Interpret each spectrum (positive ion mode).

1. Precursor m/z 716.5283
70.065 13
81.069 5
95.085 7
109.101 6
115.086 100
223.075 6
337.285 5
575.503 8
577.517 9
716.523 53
Small ions: 115.086 C5H11N2O+, 109.101 C8H13+, 95.085 C7H11+, 81.069 C6H9+, 70.065 C4H8N+. No formula scored well. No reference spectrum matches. Retention 1096 s.

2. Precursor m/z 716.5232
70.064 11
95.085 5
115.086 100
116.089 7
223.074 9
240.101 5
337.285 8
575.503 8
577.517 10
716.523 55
Composition C39H75NO8P+; not identified further. A better scan would help confirm this. Some main peaks are unassigned, so the spectrum may be mixed. Retention 1097 s.

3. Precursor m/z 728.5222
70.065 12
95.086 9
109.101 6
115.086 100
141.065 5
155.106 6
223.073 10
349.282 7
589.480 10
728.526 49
Small ions: 155.106 C9H15O2+, 115.086 C5H11N2O+, 109.101 C8H13+, 95.086 C7H11+, 70.065 C4H8N+. No formula scored well. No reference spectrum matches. Retention 1099 s.

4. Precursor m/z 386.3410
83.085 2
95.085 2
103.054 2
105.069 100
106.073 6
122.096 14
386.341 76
Tentatively the lipid FA 18:1 amide of phenethylamine (C26H43NO, [M+H]+). Retention 1106 s.
Peak assignments: 386.341 precursor; 122.096 C8H12N+; 105.069 C8H9+

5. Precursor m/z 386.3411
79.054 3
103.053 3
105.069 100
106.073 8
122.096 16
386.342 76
Tentatively the lipid FA 18:1 amide of phenethylamine (C26H43NO, [M+H]+). Retention 1108 s.
Peak assignments: 386.342 precursor; 122.096 C8H12N+; 105.069 C8H9+

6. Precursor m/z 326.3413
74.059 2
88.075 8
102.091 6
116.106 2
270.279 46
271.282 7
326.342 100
Likely amylamine-C16:0, CCCCCCCCCCCCCCCC(=O)NCCCCC or a close isomer (C21H43NO, [M+H]+). Retention 1108 s.
Peak assignments: 326.342 precursor; 270.279 C17H36NO+ loss of C4H8; 116.106 C6H14NO+; 102.091 C5H12NO+; 88.075 C4H10NO+; 74.059 C3H8NO+
Chance of each structure for C21H43NO [M+H]+: N-(3-methylbutyl)hexadecanamide, CCCCCCCCCCCCCCCC(=O)NCCC(C)C (23%); amylamine-C16:0, CCCCCCCCCCCCCCCC(=O)NCCCCC (9%); CCCCCCCCCCCCCCCC(=O)NCC(C)CC (in silico) (4%); something else (64%)

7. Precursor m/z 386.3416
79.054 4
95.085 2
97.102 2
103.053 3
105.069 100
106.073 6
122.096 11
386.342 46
Tentatively the lipid FA 18:1 amide of phenethylamine (C26H43NO, [M+H]+). Retention 1109 s.
Peak assignments: 386.342 precursor; 122.096 C8H12N+; 105.069 C8H9+

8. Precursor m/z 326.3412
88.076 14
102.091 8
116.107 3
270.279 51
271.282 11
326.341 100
[M+H]+ of C21H43NO; a weak lead is N-butylheptadecanamide, CCCCCCCCCCCCCCCCC(=O)NCCCC or something close to it. Likely class: Fatty Acyls. Retention 1109 s.
Peak assignments: 326.341 precursor; 270.279 C17H36NO+ loss of C4H8; 116.107 C6H14NO+; 102.091 C5H12NO+; 88.076 C4H10NO+
Chance of each structure for C21H43NO [M+H]+: N-butylheptadecanamide, CCCCCCCCCCCCCCCCC(=O)NCCCC (66%); something else (34%)

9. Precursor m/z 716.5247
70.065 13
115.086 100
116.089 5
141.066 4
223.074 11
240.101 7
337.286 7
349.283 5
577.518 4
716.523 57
Composition C39H75NO8P+; not identified further. A better scan would help confirm this. Some main peaks are unassigned, so the spectrum may be mixed. Retention 1110 s.

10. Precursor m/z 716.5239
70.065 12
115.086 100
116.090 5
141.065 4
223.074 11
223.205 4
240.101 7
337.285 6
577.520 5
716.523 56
Tentative composition C39H75NO8P+. A better scan would help confirm this. Some main peaks are unassigned, so the spectrum may be mixed. Retention 1111 s.

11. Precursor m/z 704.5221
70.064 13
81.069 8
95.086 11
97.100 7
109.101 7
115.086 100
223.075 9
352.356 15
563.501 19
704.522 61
Composition C38H75NO8P+; not identified further. Retention 1114 s.

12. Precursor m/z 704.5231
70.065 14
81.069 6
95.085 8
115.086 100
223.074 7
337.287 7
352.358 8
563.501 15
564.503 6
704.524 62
Mass differences fit C2H8NO4P to 563.501. Small ions: 115.086 C5H11N2O+, 95.085 C7H11+, 81.069 C6H9+, 70.065 C4H8N+. No formula scored well. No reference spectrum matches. Retention 1115 s.

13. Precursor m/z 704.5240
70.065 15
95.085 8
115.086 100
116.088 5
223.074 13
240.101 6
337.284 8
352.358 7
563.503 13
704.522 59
Composition C38H75NO8P+; not identified further. A better scan would help confirm this. Retention 1117 s.

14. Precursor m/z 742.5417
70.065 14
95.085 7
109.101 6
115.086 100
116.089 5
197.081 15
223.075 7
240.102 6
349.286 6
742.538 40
Small ions: 115.086 C5H11N2O+, 109.101 C8H13+, 95.085 C7H11+, 70.065 C4H8N+. No formula scored well. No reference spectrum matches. Retention 1122 s.

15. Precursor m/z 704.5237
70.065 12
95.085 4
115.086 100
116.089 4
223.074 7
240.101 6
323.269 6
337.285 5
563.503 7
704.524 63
Composition C38H75NO8P+; not identified further. A better scan would help confirm this. Some main peaks are unassigned, so the spectrum may be mixed. Retention 1123 s.

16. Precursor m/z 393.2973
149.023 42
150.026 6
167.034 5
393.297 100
Likely formula C22H42O4 ([M+Na]+, ion C22H42NaO4+). Retention 1124 s.

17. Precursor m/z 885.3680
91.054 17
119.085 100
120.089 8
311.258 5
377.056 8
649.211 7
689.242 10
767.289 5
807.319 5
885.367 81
Small ions: 119.085 C9H11+, 91.054 C7H7+. Often a marker: 91.054 (benzyl or tropylium); isomers are possible. No formula scored well. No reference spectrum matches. Retention 1128 s.

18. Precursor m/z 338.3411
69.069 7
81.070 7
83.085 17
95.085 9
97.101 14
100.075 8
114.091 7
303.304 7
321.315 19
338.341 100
Likely formula C22H43NO ([M+H]+, ion C22H44NO+). Likely class: Fatty Acyls. Retention 1128 s.
Peak assignments: 338.341 precursor; 321.315 C22H41O+ loss of NH3; 303.304 C22H39+ loss of H2O + NH3; 114.091 C6H12NO+; 100.075 C5H10NO+; 97.101 C7H13+; 95.085 C7H11+; 83.085 C6H11+; 81.070 C6H9+; 69.069 C5H9+

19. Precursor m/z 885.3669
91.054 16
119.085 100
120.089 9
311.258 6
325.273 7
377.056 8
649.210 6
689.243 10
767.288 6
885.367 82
Small ions: 119.085 C9H11+, 91.054 C7H7+. Often a marker: 91.054 (benzyl or tropylium); isomers are possible. No formula scored well. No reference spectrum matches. Retention 1130 s.

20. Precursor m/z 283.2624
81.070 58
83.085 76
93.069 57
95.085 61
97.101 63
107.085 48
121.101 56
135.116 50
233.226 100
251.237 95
Mass differences fit CH4O to 251.237. Small ions: 97.101 C7H13+, 95.085 C7H11+, 83.085 C6H11+, 81.070 C6H9+. No formula scored well. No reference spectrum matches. Retention 1133 s.

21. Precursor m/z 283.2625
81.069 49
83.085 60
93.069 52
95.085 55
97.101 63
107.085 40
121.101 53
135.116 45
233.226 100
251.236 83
Mass differences fit CH4O to 251.236. Small ions: 97.101 C7H13+, 95.085 C7H11+, 83.085 C6H11+, 81.069 C6H9+. No formula scored well. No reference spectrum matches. Retention 1134 s.

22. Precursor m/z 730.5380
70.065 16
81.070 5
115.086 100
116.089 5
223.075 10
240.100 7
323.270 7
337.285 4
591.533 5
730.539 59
Small ions: 115.086 C5H11N2O+, 70.065 C4H8N+. Often a marker: 70.065 (proline immonium); isomers are possible. No formula scored well. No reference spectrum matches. Retention 1136 s.

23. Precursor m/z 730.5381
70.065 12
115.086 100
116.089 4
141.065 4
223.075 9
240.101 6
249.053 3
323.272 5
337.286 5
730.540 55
Small ions: 115.086 C5H11N2O+, 70.065 C4H8N+. No formula scored well. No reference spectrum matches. Retention 1137 s.

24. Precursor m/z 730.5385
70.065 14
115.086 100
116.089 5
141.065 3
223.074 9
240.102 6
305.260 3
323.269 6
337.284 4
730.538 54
Small ions: 115.086 C5H11N2O+, 70.065 C4H8N+. No formula scored well. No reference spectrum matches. Retention 1138 s.

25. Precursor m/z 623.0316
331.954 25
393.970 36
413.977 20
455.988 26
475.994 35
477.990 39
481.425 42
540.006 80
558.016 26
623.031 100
No formula scored well. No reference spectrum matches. Retention 1143 s.

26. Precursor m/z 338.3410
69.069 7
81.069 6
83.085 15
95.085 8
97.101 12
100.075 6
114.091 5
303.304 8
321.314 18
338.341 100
Likely formula C22H43NO ([M+H]+, ion C22H44NO+). Likely class: Fatty Acyls. Retention 1144 s.
Peak assignments: 338.341 precursor; 321.314 C22H41O+ loss of NH3; 303.304 C22H39+ loss of H2O + NH3; 114.091 C6H12NO+; 100.075 C5H10NO+; 97.101 C7H13+; 95.085 C7H11+; 83.085 C6H11+; 81.069 C6H9+; 69.069 C5H9+

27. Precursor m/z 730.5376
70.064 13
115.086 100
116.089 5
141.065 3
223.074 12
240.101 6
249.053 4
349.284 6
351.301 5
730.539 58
Small ions: 115.086 C5H11N2O+, 70.064 C4H8N+. No formula scored well. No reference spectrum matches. Retention 1152 s.

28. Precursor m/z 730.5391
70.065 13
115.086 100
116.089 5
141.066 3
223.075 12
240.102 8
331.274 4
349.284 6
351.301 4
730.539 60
Small ions: 115.086 C5H11N2O+, 70.065 C4H8N+. No formula scored well. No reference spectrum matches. Retention 1154 s.

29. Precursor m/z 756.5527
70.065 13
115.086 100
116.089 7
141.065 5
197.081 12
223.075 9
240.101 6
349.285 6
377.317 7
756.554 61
Small ions: 141.065 C6H9N2O2+, 115.086 C5H11N2O+, 70.065 C4H8N+. No formula scored well. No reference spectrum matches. Retention 1156 s.

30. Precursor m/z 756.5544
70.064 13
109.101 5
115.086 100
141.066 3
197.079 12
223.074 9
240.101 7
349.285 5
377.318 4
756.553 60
Small ions: 115.086 C5H11N2O+, 70.064 C4H8N+. No formula scored well. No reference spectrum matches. Retention 1157 s.

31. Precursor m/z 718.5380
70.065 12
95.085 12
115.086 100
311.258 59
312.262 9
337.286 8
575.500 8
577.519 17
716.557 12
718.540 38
Composition C39H77NO8P+; not identified further. Retention 1157 s.

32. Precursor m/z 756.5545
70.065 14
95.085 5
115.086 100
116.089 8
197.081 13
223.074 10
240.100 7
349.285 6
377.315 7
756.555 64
Small ions: 115.086 C5H11N2O+, 70.065 C4H8N+. No formula scored well. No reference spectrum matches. Retention 1158 s.

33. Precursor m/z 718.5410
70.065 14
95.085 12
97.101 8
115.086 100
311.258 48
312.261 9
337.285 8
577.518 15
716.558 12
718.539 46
Tentative composition C39H77NO8P+. A better scan would help confirm this. Retention 1158 s.

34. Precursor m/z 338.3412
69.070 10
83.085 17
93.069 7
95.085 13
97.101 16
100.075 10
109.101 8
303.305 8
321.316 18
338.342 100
Likely formula C22H43NO ([M+H]+, ion C22H44NO+). Retention 1159 s.
Peak assignments: 338.342 precursor; 321.316 C22H41O+ loss of NH3; 303.305 C22H39+ loss of H2O + NH3; 109.101 C8H13+; 100.075 C5H10NO+; 97.101 C7H13+; 95.085 C7H11+; 93.069 C7H9+; 83.085 C6H11+; 69.070 C5H9+

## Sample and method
Organism: Vibrio coralliilyticus
Instrument: impact II
Material: bacterial culture from coral isolate
Extract: dried (lyophilized) material
Accession: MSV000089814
